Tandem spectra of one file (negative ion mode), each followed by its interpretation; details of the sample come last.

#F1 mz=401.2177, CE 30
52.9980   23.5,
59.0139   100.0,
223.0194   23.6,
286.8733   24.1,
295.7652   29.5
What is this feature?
Tentative composition C20H33O8-. Much of the strong signal is not assigned to this ion. The spectrum may be mixed. Retention time: 28.4 min.

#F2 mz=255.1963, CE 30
87.0085   9.1 [C3H3O3-],
123.0812   4.7 [C8H11O-],
167.0708   4.9,
173.0452   9.8,
211.1339   5.1 [C12H19O3- (C3H8 lost)],
255.1970   100.0 [precursor]
What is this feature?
Tentative composition C15H27O3-. (p = 0.73) The spectrum may be mixed. Retention time: 28.4 min.

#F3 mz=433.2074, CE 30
59.0139   100.0 [C2H3O2-],
103.0992   30.8,
154.9196   34.1,
305.7668   30.0
Identity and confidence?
Tentative composition C20H33O10-. (p = 0.73). Retention time: 28.4 min.

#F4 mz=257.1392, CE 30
73.0296   44.6 [C3H5O2-],
87.0086   94.0 [C3H3O3-],
137.0612   83.0 [C8H9O2-],
150.9166   42.5,
155.0717   63.7 [C8H11O3-],
162.8885   40.2,
257.1405   100.0 [precursor]
What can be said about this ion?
Tentative composition C13H21O5-. (p = 0.60) The spectrum may be mixed. Retention time: 28.4 min.

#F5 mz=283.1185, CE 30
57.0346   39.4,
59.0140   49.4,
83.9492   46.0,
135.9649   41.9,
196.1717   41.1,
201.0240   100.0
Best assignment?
Tentative composition C14H19O6-. A better scan would help confirm this. The spectrum may be mixed. Retention time: 28.4 min.

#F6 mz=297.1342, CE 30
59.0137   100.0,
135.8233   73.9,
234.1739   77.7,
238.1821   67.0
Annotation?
Tentative composition C15H21O6-. Another ion of the same compound would help confirm this. The spectrum may be mixed. Retention time: 28.4 min.

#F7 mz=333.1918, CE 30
59.0138   100.0 [C2H3O2-],
61.9883   40.6,
63.9479   28.3,
87.0086   47.0 [C3H3O3-],
95.0498   36.6 [C6H7O-],
113.0605   53.9 [C6H9O2-],
167.7946   36.0
Best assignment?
Composition C16H29O7-; not identified further. A better scan would help confirm this. (p = 0.96) The spectrum may be mixed. Retention time: 28.4 min.

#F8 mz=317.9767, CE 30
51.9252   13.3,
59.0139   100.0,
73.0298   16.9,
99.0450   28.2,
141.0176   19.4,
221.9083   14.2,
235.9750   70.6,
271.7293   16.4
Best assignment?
Probably not a sample metabolite as such: salt cluster ion, C6H11NO8PNaK-. A better scan would help confirm this. (p = 0.81) The spectrum may be mixed. Retention time: 28.4 min.

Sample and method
Sample origin: Caenorhabditis elegans
Acquired on: Thermo Orbitrap ID-X Tribrid
Study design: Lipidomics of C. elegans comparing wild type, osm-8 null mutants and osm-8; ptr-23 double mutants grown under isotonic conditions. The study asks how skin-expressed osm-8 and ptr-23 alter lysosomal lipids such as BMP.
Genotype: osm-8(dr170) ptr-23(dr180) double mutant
Material: whole worms (day 1 adults)
Medium: NGM plates with OP50, 51 mM NaCl
Method: negative mode lipidomics, C18
Time: day 1 adult
Title: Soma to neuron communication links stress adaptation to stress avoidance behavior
